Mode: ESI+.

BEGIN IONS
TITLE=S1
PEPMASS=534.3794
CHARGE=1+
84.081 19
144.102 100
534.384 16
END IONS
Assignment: Best ion formula, uncertain: C31H52NO6+. This scan alone may not settle the call. Elutes at 4.8 min.
Peaks:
  84.081 C5H10N+
  144.102 C7H14NO2+
  534.384 precursor

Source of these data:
Species: Mus musculus
MS platform: Q Exactive
Preparation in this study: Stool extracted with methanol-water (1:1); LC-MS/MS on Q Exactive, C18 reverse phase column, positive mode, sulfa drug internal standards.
Sample metadata: time: surgery; method: C18 reverse phase, positive mode, Q Exactive; latitude and longitude as deposited: 42.06 N, 87.67 W; treatment: MV; strain: C57BL/6N; extract: methanol-water (1:1); sleep: ad libitum; material: stool
Data set: ONR Primary - Stool
